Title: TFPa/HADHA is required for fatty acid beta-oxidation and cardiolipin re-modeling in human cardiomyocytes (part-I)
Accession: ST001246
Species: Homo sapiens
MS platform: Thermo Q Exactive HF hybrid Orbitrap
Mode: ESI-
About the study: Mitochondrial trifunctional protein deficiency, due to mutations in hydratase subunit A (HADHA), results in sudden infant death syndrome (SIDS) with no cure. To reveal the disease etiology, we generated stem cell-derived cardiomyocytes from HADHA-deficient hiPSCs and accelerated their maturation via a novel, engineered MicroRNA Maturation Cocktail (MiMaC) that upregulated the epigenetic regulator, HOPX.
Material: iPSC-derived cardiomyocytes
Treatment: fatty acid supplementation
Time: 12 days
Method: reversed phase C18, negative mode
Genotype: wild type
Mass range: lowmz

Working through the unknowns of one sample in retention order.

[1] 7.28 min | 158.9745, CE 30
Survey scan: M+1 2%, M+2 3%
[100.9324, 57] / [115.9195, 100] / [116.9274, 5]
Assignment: Reads as inorganic or metal-containing ion.

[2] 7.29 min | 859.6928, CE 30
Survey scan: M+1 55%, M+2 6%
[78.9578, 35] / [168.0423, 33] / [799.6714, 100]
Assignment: Ion C48H96N2O8P-, likely [M+HCOO]- of C47H95N2O6P; structure open.
Peaks: 799.6714 C46H92N2O6P- loss of C2H4O2; 168.0423 C4H11NO4P-

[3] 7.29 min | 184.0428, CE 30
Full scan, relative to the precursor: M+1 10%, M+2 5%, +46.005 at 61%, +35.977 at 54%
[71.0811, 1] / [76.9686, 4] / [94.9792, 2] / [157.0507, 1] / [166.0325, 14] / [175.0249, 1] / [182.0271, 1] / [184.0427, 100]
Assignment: Losses from the precursor: H2O to 166.0325.

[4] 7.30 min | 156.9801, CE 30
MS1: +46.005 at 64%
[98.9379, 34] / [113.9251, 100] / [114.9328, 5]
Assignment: Reads as inorganic or metal-containing ion.

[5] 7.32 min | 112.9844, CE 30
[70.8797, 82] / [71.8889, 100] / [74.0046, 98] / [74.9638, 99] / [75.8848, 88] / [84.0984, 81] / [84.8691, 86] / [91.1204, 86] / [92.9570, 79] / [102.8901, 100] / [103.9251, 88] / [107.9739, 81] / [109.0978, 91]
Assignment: Reads as inorganic or metal-containing ion.

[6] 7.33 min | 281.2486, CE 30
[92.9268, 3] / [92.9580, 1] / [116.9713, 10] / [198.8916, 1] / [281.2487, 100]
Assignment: Reads as inorganic or metal-containing ion. A better scan would help confirm this.

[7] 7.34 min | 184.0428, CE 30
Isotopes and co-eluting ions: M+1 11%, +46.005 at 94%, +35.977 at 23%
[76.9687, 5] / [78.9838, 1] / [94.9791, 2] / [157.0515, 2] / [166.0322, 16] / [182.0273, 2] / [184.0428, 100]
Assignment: Losses from the precursor: H2O to 166.0322.

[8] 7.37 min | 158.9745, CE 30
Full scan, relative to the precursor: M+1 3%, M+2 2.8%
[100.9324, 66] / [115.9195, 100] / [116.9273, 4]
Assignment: Reads as inorganic or metal-containing ion.
